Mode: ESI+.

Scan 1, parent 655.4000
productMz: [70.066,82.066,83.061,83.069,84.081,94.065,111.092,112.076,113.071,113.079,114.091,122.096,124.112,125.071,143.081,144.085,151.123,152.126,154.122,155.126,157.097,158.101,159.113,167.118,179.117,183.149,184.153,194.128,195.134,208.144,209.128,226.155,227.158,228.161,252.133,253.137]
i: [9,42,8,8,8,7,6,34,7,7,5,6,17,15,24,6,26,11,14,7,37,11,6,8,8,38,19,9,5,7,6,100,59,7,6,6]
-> Low-mass fragments fit 151.123 C9H15N2+, 143.081 C6H11N2O2+, 124.112 C8H14N+, 122.096 C8H12N+, 114.091 C6H12NO+, 113.071 C5H9N2O+, 112.076 C6H10NO+, 111.092 C6H11N2+, 94.065 C6H8N+, 84.081 C5H10N+, 83.061 C4H7N2+, 82.066 C5H8N+, 70.066 C4H8N+. Eluted at 258 s.

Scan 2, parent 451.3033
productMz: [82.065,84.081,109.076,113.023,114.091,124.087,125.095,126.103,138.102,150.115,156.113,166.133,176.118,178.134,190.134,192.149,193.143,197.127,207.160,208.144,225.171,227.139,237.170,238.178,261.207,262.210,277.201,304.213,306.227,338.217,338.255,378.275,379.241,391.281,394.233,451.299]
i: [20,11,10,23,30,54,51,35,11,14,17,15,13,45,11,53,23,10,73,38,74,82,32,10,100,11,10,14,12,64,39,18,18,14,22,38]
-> Low-mass fragments fit 166.133 C9H16N3+, 156.113 C7H14N3O+, 138.102 C7H12N3+, 126.103 C6H12N3+, 124.087 C6H10N3+, 113.023 C5H5O3+, 109.076 C6H9N2+, 84.081 C5H10N+, 82.065 C5H8N+. Eluted at 257 s.

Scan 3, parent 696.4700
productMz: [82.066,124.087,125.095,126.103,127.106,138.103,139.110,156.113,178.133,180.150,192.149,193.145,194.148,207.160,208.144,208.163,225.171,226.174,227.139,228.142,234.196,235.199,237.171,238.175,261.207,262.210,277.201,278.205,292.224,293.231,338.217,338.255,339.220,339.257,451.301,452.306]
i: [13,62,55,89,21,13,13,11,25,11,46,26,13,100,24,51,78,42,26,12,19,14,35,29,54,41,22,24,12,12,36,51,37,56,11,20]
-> Low-mass fragments fit 156.113 C7H14N3O+, 138.103 C7H12N3+, 126.103 C6H12N3+, 124.087 C6H10N3+, 82.066 C5H8N+. Eluted at 258 s.

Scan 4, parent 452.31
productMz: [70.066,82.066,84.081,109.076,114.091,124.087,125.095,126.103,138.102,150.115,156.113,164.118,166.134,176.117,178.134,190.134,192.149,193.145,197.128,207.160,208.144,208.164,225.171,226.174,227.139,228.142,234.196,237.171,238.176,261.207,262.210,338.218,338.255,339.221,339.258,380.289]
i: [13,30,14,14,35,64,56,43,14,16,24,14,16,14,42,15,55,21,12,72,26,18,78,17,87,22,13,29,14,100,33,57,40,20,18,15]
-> Low-mass fragments fit 166.134 C9H16N3+, 164.118 C9H14N3+, 156.113 C7H14N3O+, 138.102 C7H12N3+, 126.103 C6H12N3+, 124.087 C6H10N3+, 114.091 C6H12NO+, 109.076 C6H9N2+, 84.081 C5H10N+, 82.066 C5H8N+, 70.066 C4H8N+. Eluted at 258 s.

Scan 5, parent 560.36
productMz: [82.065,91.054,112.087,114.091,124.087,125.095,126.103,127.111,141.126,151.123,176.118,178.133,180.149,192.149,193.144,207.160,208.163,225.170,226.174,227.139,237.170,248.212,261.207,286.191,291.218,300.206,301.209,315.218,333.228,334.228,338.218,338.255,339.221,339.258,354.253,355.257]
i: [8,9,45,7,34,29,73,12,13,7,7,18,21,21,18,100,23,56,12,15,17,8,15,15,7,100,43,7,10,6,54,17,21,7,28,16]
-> Low-mass fragments fit 151.123 C9H15N2+, 126.103 C6H12N3+, 124.087 C6H10N3+, 114.091 C6H12NO+, 112.087 C5H10N3+, 91.054 C7H7+, 82.065 C5H8N+. Eluted at 257 s.

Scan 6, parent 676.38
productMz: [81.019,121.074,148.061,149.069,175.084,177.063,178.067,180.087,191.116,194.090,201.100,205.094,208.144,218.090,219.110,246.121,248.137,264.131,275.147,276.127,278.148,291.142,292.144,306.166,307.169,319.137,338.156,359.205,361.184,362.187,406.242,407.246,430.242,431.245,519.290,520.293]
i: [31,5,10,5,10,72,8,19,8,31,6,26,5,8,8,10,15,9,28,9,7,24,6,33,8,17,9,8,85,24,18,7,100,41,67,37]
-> No confident match or formula. Eluted at 257 s.

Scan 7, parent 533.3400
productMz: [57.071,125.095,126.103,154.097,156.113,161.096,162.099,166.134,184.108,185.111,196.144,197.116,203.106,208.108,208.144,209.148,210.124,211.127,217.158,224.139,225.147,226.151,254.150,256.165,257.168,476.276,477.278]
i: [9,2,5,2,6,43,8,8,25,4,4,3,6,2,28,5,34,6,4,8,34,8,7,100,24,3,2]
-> Low-mass fragments fit 166.134 C9H16N3+, 156.113 C7H14N3O+, 126.103 C6H12N3+, 57.071 C4H9+. Eluted at 258 s.

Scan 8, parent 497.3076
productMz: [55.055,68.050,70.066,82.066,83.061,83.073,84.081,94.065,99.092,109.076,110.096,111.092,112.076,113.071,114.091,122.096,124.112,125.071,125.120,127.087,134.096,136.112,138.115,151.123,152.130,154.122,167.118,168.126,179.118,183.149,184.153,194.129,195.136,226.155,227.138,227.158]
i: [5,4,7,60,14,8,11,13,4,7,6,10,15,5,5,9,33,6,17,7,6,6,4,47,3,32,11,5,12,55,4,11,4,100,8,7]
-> Low-mass fragments fit 151.123 C9H15N2+, 136.112 C9H14N+, 134.096 C9H12N+, 124.112 C8H14N+, 122.096 C8H12N+, 113.071 C5H9N2O+, 112.076 C6H10NO+, 111.092 C6H11N2+, 110.096 C7H12N+, 109.076 C6H9N2+, 94.065 C6H8N+, 84.081 C5H10N+, 83.061 C4H7N2+, 82.066 C5H8N+, 70.066 C4H8N+, 55.055 C4H7+. Eluted at 257 s.

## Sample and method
Organism: Euphorbiaceae
Mass spectrometer: Q-Exactive Plus
Preparation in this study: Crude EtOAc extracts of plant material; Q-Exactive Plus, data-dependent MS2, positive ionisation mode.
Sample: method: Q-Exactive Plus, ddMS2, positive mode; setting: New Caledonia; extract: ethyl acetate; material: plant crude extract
Study: New Caledonian Euphorbiaceae part1
